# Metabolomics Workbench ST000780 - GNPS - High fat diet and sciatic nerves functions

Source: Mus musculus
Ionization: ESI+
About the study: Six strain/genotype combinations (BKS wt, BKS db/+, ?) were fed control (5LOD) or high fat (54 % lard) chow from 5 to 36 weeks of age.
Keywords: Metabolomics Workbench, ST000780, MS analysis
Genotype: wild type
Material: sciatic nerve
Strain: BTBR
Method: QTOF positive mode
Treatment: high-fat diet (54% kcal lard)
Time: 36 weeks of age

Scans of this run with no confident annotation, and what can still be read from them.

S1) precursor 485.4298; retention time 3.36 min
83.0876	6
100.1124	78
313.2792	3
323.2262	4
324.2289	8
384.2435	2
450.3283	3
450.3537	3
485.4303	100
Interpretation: Small ions: 100.1124 C6H14N+. Ranked ion formulas (unconfirmed): C28H57N2O4+ (score 0.14, explains 30%). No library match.

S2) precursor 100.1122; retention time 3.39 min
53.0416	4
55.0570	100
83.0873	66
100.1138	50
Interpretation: The ion is C6H14N+.

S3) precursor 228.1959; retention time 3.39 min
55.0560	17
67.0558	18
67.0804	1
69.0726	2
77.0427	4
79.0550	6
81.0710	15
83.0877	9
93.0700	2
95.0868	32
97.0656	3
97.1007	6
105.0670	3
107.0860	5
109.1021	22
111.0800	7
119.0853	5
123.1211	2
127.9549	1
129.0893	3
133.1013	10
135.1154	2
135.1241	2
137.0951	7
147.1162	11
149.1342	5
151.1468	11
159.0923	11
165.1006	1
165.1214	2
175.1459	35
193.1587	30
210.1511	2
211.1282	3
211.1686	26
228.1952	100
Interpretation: The ion is C13H26NO2+.

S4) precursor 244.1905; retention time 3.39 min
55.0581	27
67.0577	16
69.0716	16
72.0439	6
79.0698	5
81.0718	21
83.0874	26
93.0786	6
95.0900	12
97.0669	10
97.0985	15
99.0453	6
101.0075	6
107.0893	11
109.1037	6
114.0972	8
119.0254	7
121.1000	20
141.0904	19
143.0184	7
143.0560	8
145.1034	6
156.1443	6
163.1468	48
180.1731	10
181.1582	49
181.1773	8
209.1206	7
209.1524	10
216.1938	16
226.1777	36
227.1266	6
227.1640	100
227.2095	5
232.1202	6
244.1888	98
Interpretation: Precursor loses NH3 to 227.1640. Small ions: 72.0439 C3H6NO+. No formula scored well. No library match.

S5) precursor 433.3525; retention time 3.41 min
57.0358	3
75.0460	5
83.0879	4
100.1133	38
120.0909	5
131.0685	7
188.1050	3
195.0394	5
216.1361	9
231.1458	3
267.2632	10
315.0119	4
341.3044	38	C21H41O3+ (C3H8O3 lost)
341.3237	15
372.1882	3
375.2075	13
377.2172	5
398.3235	3
415.3403	100	C24H47O5+ (H2O lost)
416.2674	4
416.3775	5
Interpretation: [M+H]+ of C24H48O6; a weak lead is 3-(2,3-Dihydroxypropoxy)-2-hydroxypropyl stearate, CCCCCCCCCCCCCCCCCC(=O)OCC(O)COCC(O)CO or something close to it. Class: Glycerolipids. This scan alone may not settle the call.
Chance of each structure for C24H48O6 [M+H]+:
  3-(2,3-Dihydroxypropoxy)-2-hydroxypropyl stearate, CCCCCCCCCCCCCCCCCC(=O)OCC(O)COCC(O)CO 0.52
  CCCCCCCCCCCCCCCCCC(=O)OC(CO)COCC(O)CO 0.08
  [2-(2,3-dihydroxypropoxy)-3-hydroxypropyl] octadecanoate, CCCCCCCCCCCCCCCCCC(=O)OCC(CO)OCC(O)CO 0.03
  other 0.37

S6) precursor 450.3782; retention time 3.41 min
131.0708	3
267.2690	7
341.3038	55	C21H41O3+ (C3H11NO3 lost)
415.3407	100	C24H47O5+ (H2O + NH3 lost)
433.3510	20	C24H49O6+ (NH3 lost)
450.3777	12	precursor
Interpretation: [M+NH4]+ of C24H48O6; a weak lead is 3-(2,3-Dihydroxypropoxy)-2-hydroxypropyl stearate, CCCCCCCCCCCCCCCCCC(=O)OCC(O)COCC(O)CO or something close to it. Class: Glycerolipids.
Chance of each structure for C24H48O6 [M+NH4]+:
  3-(2,3-Dihydroxypropoxy)-2-hydroxypropyl stearate, CCCCCCCCCCCCCCCCCC(=O)OCC(O)COCC(O)CO 0.65
  CC(C)CCCCCCCCCCCCCCC(=O)OCC(O)COCC(O)CO 0.09
  CCCCCCCCCCCCCCCCCC(=O)OC(CO)COCC(O)CO 0.04
  [2-(2,3-dihydroxypropoxy)-3-hydroxypropyl] octadecanoate, CCCCCCCCCCCCCCCCCC(=O)OCC(CO)OCC(O)CO 0.04
  other 0.18

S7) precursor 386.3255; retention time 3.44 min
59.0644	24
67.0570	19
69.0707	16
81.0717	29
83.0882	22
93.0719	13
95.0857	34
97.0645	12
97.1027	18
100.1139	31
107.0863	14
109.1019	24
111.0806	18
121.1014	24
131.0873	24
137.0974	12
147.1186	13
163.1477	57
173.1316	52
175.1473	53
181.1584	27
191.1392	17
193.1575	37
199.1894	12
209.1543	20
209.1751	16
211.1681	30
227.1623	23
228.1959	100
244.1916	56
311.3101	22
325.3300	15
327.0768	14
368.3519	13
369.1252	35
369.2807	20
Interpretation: Ranked ion formulas (unconfirmed): C22H44NO4+ (score 0.74, explains 61%). Under C22H44NO4+: peaks explained: 244.1916 C13H26NO3+, 228.1959 C13H26NO2+, 211.1681 C13H23O2+, 209.1543 C13H21O2+, 193.1575 C13H21O+, 181.1584 C12H21O+, 175.1473 C13H19+, 173.1316 C13H17+, 163.1477 C12H19+, 121.1014 C9H13+, 111.0806 C7H11O+, 109.1019 C8H13+, 107.0863 C8H11+, 97.0645 C6H9O+, 95.0857 C7H11+, 69.0707 C5H9+. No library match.

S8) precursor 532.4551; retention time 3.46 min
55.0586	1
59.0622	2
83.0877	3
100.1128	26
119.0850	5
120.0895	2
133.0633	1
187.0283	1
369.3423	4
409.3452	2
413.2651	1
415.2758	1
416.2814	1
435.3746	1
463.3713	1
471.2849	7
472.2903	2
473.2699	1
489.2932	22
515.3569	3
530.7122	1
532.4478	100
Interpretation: Small ions: 119.0850 C9H11+, 100.1128 C6H14N+. No formula scored well. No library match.

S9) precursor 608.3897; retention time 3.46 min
106.0507	2
155.0100	4	C3H8O5P+
349.3485	5	C24H45O+
423.3824	61	C27H51O3+ (C3H8NO6P lost)
436.3766	7	C27H50NO3+ (C3H9O6P lost)
487.2518	5
503.3456	14
548.3052	5
590.3783	23	C30H57NO8P+ (H2O lost)
608.3905	100	precursor
Interpretation: A weak lead: LPS 24:1, C30H58NO9P, [M+H]+.

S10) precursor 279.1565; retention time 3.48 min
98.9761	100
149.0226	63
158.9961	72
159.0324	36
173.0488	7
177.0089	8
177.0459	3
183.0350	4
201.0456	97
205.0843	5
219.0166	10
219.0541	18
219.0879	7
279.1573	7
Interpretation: Probably not a sample metabolite as such: calcium adduct ion, CaC10H27N2O4+.

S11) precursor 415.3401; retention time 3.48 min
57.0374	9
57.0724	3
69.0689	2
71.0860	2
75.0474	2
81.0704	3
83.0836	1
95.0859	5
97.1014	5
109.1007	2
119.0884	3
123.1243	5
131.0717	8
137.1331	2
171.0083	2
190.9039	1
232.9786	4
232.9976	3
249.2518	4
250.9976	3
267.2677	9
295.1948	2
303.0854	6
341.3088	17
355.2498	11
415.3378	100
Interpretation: Small ions: 137.1331 C10H17+, 109.1007 C8H13+, 97.1014 C7H13+, 95.0859 C7H11+, 81.0704 C6H9+, 71.0860 C5H11+, 69.0689 C5H9+. No formula scored well. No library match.

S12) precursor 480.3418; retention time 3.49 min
59.0634	1
195.0348	2
223.0614	1
281.0476	3
297.0833	1
308.3312	27	C21H42N+ (C3H9O6P lost)
326.3393	11
339.2884	41	C21H39O3+ (C3H12NO3P lost)
406.3088	2	C21H45NO4P+ (C3H6O2 lost)
462.3300	13
463.1267	1
463.3815	1
480.3421	100	precursor
Interpretation: A weak lead: LPC O-16:1, C24H50NO6P, [M+H]+.

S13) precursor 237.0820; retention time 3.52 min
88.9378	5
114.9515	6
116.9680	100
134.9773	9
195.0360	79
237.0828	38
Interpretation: Probably not a sample metabolite as such: calcium adduct ion, CaC8H21O3S+.

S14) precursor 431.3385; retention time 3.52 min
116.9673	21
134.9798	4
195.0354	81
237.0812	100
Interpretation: Tentative composition C24H47O6+. Some main peaks are unassigned, so the spectrum may be mixed.

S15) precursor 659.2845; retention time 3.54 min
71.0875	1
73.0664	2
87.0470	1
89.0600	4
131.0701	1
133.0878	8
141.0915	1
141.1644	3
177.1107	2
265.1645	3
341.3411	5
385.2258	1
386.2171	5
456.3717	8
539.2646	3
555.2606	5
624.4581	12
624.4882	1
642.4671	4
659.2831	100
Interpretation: Tentative composition C33H50NaO8P2+. Another ion of the same compound would help confirm this.

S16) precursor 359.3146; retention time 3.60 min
57.0726	5
71.0875	3
81.0728	4
85.1026	4
95.0869	4
97.1015	3
109.1009	4
123.1177	3
267.2691	19	C18H35O+ (C3H8O3 lost)
285.2772	4	C18H37O2+ (C3H6O2 lost)
341.3045	100	C21H41O3+ (H2O lost)
342.0974	3
359.3162	20	precursor
Interpretation: Likely the lipid MG 18:0 (C21H42O4, [M+H]+).
